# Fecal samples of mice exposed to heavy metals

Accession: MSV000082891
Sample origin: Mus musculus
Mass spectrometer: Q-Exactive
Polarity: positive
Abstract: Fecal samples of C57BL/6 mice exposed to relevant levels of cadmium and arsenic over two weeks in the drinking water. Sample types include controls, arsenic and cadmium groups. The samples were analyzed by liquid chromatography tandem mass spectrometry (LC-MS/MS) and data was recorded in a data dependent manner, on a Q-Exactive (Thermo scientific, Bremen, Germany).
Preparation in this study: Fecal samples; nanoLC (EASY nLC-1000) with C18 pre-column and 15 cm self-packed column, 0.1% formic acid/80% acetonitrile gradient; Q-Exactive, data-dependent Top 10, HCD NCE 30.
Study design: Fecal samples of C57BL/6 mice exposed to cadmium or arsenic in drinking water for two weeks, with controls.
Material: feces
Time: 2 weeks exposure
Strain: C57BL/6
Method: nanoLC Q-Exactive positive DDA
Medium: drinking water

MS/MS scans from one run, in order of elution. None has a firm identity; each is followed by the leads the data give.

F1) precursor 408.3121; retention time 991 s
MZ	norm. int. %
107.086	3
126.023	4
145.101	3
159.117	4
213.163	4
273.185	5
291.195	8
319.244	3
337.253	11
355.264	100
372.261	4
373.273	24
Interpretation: Likely 7alpha-hydroxy-3-oxo-5beta-cholan-24-oate, CC(CCC(=O)O)C1CCC2C3C(O)CC4CC(=O)CCC4(C)C3CCC12C or a close isomer (C24H38O4, [M+NH4]+). Class: Steroids and steroid derivatives. (p = 0.82).
Assigned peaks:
337.253 C24H33O+
355.264 C24H35O2+
Structure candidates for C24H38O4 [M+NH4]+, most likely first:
12alpha-hydroxy-3-oxo-5beta-cholan-24-oate, CC(CCC(=O)O)C1CCC2C3CCC4CC(=O)CCC4(C)C3CC(O)C12C, p=0.28
7alpha-hydroxy-3-oxo-5beta-cholan-24-oate, CC(CCC(=O)O)C1CCC2C3C(O)CC4CC(=O)CCC4(C)C3CCC12C, p=0.21
CC(CCC(=O)O)C1CCC2C3CC(=O)C4CC(O)CCC4(C)C3CCC12C, p=0.03
something else, p=0.48

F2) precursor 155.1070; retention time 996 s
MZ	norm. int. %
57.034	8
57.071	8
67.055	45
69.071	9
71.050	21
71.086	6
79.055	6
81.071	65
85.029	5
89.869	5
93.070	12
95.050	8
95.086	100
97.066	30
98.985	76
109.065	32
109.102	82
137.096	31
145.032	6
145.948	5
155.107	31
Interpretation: Ion C9H15O2+, likely [M+H]+ of C9H14O2; structure open. (p = 0.85).
Assigned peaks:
57.034 C3H5O+
57.071 C4H9+
67.055 C5H7+
69.071 C5H9+
71.050 C4H7O+
71.086 C5H11+
79.055 C6H7+
81.071 C6H9+
85.029 C4H5O2+
93.070 C7H9+
95.050 C6H7O+
95.086 C7H11+
97.066 C6H9O+
109.065 C7H9O+
109.102 C8H13+
137.096 C9H13O+
155.107 C9H15O2+ precursor

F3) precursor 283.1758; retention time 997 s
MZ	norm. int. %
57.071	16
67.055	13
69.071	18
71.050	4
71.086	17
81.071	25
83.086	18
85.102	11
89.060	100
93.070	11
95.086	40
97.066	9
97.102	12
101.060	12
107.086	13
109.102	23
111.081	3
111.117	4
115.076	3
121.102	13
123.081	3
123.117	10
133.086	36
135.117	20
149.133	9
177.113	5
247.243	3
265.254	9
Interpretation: Likely Hexaethylene glycol, OCCOCCOCCOCCOCCOCCO (C12H26O7, [M+H]+). Class: Organooxygen compounds. (p = 0.88).
Assigned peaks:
57.071 C4H9+
67.055 C5H7+
69.071 C5H9+
71.086 C5H11+
81.071 C6H9+
83.086 C6H11+
85.102 C6H13+
89.060 C4H9O2+ (piece *CCOCCO)
93.070 C7H9+
95.086 C7H11+
97.066 C6H9O+
97.102 C7H13+
101.060 C5H9O2+
107.086 C8H11+
109.102 C8H13+
121.102 C9H13+
123.117 C9H15+
133.086 C6H13O3+ (piece *CCOCCOCCO)
135.117 C10H15+
149.133 C11H17+
177.113 C8H17O4+ (piece *CCOCCOCCOCCO)
Structure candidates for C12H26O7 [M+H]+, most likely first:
Hexaethylene glycol, OCCOCCOCCOCCOCCOCCO, p=0.88
something else, p=0.12

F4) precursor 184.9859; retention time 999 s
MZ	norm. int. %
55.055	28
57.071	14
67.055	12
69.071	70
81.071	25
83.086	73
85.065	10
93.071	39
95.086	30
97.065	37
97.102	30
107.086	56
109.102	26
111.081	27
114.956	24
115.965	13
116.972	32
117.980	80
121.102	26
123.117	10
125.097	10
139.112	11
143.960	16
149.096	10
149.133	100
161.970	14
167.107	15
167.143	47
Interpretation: No annotation.

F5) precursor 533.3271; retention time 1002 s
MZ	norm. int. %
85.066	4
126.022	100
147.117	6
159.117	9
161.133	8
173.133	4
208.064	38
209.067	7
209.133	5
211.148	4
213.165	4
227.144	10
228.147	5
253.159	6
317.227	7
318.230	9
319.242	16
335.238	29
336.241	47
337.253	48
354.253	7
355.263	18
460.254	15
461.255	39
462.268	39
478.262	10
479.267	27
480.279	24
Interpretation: Ion C26H49N2O7S+, likely [M+NH4]+ of C26H45NO7S; structure open. Class: Steroids and steroid derivatives. (p = 0.98).
Assigned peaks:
85.066 C5H9O+
126.022 C2H8NO3S+
147.117 C11H15+
159.117 C12H15+
161.133 C12H17+
173.133 C13H17+
208.064 C7H14NO4S+
211.148 C16H19+
213.165 C16H21+
227.144 C16H19O+
317.227 C16H33N2O2S+
318.230 C16H32NO5+
336.241 C16H34NO6+
355.263 C24H35O2+
462.268 C26H40NO4S+
480.279 C26H42NO5S+
Structure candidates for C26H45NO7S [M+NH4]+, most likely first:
taurohyocholic acid, CC(CCC(=O)NCCS(=O)(=O)O)C1CCC2C3C(O)C(O)C4CC(O)CCC4(C)C3CCC12C, p=0.29
CC(CCC(=O)NCCS(=O)(=O)O)C1CCC2C3(O)CCC4CC(O)CCC4(C)C3CC(O)C12C, p=0.12
CC(CCC(=O)NCCS(=O)(=O)O)C1CCC2(O)C3C(O)CC4CC(O)CCC4(C)C3CCC12C, p=0.06
CC(CCC(=O)NCCS(=O)(=O)O)C1CCC2C3C(O)CC4CC(O)CCC4(C)C3(O)CCC12C, p=0.05
something else, p=0.48

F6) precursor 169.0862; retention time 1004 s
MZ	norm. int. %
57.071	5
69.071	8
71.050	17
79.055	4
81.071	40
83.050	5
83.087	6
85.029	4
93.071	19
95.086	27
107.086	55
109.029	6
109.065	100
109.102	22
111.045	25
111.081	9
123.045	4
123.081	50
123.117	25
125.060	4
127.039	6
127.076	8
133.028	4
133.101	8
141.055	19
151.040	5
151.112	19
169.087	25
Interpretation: Ion C9H13O3+, likely [M+H]+ of C9H12O3; structure open. (p = 0.77).
Assigned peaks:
57.071 C4H9+
69.071 C5H9+
71.050 C4H7O+
79.055 C6H7+
81.071 C6H9+
83.050 C5H7O+
83.087 C6H11+
85.029 C4H5O2+
93.071 C7H9+
95.086 C7H11+
107.086 C8H11+
109.029 C6H5O2+
109.065 C7H9O+
111.045 C6H7O2+
111.081 C7H11O+
123.081 C8H11O+
125.060 C7H9O2+
127.039 C6H7O3+
127.076 C7H11O2+
141.055 C7H9O3+
169.087 C9H13O3+ precursor

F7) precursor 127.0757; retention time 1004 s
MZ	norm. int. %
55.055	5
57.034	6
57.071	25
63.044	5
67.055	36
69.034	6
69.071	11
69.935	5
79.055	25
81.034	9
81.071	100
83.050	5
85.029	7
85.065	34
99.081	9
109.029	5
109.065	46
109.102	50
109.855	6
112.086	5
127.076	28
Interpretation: Ion C7H11O2+, likely [M+H]+ of C7H10O2; structure open. (p = 0.83).
Assigned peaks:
55.055 C4H7+
57.034 C3H5O+
57.071 C4H9+
63.044 C2H7O2+
67.055 C5H7+
69.034 C4H5O+
69.071 C5H9+
79.055 C6H7+
81.034 C5H5O+
81.071 C6H9+
83.050 C5H7O+
85.029 C4H5O2+
85.065 C5H9O+
99.081 C6H11O+
109.065 C7H9O+
127.076 C7H11O2+ precursor
Structure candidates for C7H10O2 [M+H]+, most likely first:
5-methylhex-4-ene-2,3-dione, CC(=O)C(=O)C=C(C)C, p=0.09
2-oxohept-3-enal, CCCC=CC(=O)C=O, p=0.06
CC1CC(C)C(=O)C1=O, p=0.06
2-methylhex-2-enedial, CC(C=O)=CCCC=O, p=0.05
something else, p=0.74

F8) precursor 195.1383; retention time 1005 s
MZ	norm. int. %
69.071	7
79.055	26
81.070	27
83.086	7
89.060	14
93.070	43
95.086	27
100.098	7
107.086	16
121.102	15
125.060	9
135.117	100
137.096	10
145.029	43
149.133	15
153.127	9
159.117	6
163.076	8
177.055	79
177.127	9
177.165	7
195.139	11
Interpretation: Ion C12H19O2+, likely [M+H]+ of C12H18O2; structure open. (p = 0.78).
Assigned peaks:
69.071 C5H9+
79.055 C6H7+
81.070 C6H9+
83.086 C6H11+
93.070 C7H9+
95.086 C7H11+
107.086 C8H11+
121.102 C9H13+
125.060 C7H9O2+
135.117 C10H15+
137.096 C9H13O+
149.133 C11H17+
153.127 C10H17O+
159.117 C12H15+
177.127 C12H17O+
195.139 C12H19O2+ precursor
Structure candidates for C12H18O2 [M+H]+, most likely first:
C=C(C)C1CC=C(C)C(OC(C)=O)C1, p=0.35
Myrtenyl acetate, CC(=O)OCC1=CCC2CC1C2(C)C, p=0.05
something else, p=0.60

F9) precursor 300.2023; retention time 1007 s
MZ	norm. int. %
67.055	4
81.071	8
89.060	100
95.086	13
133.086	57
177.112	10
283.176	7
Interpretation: Likely Hexaethylene glycol, OCCOCCOCCOCCOCCOCCO (C12H26O7, [M+NH4]+). Class: Organooxygen compounds. (p = 0.90).
Assigned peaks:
67.055 C5H7+
81.071 C6H9+
89.060 C4H9O2+ (piece *CCOCCO)
95.086 C7H11+
133.086 C6H13O3+ (piece *CCOCCOCCO)
283.176 C12H27O7+
Structure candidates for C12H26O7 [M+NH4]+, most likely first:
Hexaethylene glycol, OCCOCCOCCOCCOCCOCCO, p=0.90
something else, p=0.10

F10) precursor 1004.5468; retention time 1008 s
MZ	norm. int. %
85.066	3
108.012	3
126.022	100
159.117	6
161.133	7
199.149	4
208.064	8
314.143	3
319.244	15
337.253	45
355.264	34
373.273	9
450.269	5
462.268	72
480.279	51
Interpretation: By mass alone: 161.133 C12H17+, 159.117 C12H15+.

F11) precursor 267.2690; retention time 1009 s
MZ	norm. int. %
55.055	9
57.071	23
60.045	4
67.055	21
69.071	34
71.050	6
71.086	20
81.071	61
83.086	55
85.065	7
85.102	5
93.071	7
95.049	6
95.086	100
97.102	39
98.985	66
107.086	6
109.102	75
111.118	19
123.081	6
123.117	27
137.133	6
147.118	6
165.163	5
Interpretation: A weak lead: FOH 18:2, C18H34O, [M+H]+. (p = 0.53).
Assigned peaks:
55.055 C4H7+
57.071 C4H9+
67.055 C5H7+
69.071 C5H9+
71.050 C4H7O+
71.086 C5H11+
81.071 C6H9+
83.086 C6H11+
85.065 C5H9O+
85.102 C6H13+
93.071 C7H9+
95.086 C7H11+
97.102 C7H13+
107.086 C8H11+
109.102 C8H13+
111.118 C8H15+
123.117 C9H15+
137.133 C10H17+

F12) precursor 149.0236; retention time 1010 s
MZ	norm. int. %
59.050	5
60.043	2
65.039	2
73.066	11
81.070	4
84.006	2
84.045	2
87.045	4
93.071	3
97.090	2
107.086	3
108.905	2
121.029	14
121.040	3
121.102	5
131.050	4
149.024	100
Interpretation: Composition C8H5O3+; not identified further. Possibly formed in the source.

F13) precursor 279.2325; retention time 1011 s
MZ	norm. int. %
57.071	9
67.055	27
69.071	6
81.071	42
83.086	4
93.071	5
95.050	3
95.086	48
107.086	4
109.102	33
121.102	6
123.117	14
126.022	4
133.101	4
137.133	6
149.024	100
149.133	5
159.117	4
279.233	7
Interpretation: Composition C18H31O2+; not identified further. Class: Fatty Acyls. (p = 1.00).
Assigned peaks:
57.071 C4H9+
67.055 C5H7+
69.071 C5H9+
81.071 C6H9+
83.086 C6H11+
93.071 C7H9+
95.086 C7H11+
107.086 C8H11+
109.102 C8H13+
121.102 C9H13+
123.117 C9H15+
137.133 C10H17+
149.133 C11H17+
279.233 C18H31O2+ precursor

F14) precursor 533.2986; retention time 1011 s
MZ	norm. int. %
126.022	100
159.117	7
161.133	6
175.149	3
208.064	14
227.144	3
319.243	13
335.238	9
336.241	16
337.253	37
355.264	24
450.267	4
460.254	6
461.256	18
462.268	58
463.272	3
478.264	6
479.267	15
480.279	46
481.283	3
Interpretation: Neutral losses: 3 H2O to 479.267. By mass alone: 161.133 C12H17+, 159.117 C12H15+.

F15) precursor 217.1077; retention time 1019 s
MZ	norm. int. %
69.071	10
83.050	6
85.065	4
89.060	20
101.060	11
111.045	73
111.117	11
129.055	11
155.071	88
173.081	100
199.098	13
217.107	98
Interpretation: [M+H]+ of C10H16O5; best candidate, uncertain: Lactone G (AA-DEG), O=C1CCCCC(=O)OCCOCCO1. (p = 0.61).
Assigned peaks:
69.071 C5H9+
83.050 C5H7O+
89.060 C4H9O2+
101.060 C5H9O2+
111.045 C6H7O2+
111.117 C8H15+
129.055 C6H9O3+
155.071 C8H11O3+
173.081 C8H13O4+
199.098 C10H15O4+
217.107 C10H17O5+ precursor
Structure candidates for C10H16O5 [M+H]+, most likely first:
Lactone G (AA-DEG), O=C1CCCCC(=O)OCCOCCO1, p=0.61
something else, p=0.39

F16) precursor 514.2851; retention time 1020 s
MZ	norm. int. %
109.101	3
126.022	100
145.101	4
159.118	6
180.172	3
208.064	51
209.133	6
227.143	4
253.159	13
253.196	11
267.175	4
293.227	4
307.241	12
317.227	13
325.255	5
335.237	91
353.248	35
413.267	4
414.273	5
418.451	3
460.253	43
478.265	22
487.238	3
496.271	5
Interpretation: [M+H]+ of C26H43NO7S; best candidate, uncertain: 7-oxo-taurodeoxycholate, CC(CCC(=O)NCCS(=O)(=O)O)C1CCC2C3C(=O)CC4CC(O)CCC4(C)C3CC(O)C12C. Class: Steroids and steroid derivatives. (p = 0.50).
Assigned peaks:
126.022 C2H8NO3S+
145.101 C11H13+
159.118 C12H15+
208.064 C7H14NO4S+
209.133 C16H17+
253.159 C18H21O+
253.196 C19H25+
317.227 C24H29+
325.255 C23H33O+
335.237 C24H31O+
353.248 C24H33O2+
460.253 C26H38NO4S+
478.265 C26H40NO5S+
Structure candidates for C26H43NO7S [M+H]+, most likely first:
7-oxo-taurodeoxycholate, CC(CCC(=O)NCCS(=O)(=O)O)C1CCC2C3C(=O)CC4CC(O)CCC4(C)C3CC(O)C12C, p=0.50
something else, p=0.50

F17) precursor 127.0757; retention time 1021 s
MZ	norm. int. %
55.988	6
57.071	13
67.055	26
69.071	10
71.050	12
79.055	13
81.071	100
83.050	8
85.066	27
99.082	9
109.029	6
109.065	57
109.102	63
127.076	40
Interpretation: Ion C7H11O2+, likely [M+H]+ of C7H10O2; structure open. (p = 0.85).
Assigned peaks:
57.071 C4H9+
67.055 C5H7+
69.071 C5H9+
71.050 C4H7O+
79.055 C6H7+
81.071 C6H9+
83.050 C5H7O+
85.066 C5H9O+
99.082 C6H11O+
109.065 C7H9O+
127.076 C7H11O2+ precursor
Structure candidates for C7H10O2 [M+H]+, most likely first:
2-oxohept-3-enal, CCCC=CC(=O)C=O, p=0.04
5-[(E)-prop-1-enyl]oxolan-2-one, CC=CC1CCC(=O)O1, p=0.03
6-hydroxy-2-methylhexa-2,4-dienal, CC(C=O)=CC=CCO, p=0.03
something else, p=0.90

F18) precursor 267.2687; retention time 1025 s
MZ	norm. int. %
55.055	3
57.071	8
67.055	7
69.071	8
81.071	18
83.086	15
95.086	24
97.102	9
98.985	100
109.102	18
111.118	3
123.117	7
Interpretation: Ion C18H35O+, likely [M+H]+ of C18H34O; structure open. Some main peaks are unassigned, so the spectrum may be mixed.

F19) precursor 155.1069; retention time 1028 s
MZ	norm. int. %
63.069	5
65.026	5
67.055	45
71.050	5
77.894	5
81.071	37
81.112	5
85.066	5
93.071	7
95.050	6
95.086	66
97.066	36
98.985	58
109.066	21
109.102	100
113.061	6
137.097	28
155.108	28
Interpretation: Ion C9H15O2+, likely [M+H]+ of C9H14O2; structure open. (p = 0.85).
Assigned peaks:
67.055 C5H7+
71.050 C4H7O+
81.071 C6H9+
85.066 C5H9O+
93.071 C7H9+
95.050 C6H7O+
95.086 C7H11+
97.066 C6H9O+
109.066 C7H9O+
109.102 C8H13+
113.061 C6H9O2+
137.097 C9H13O+
155.108 C9H15O2+ precursor
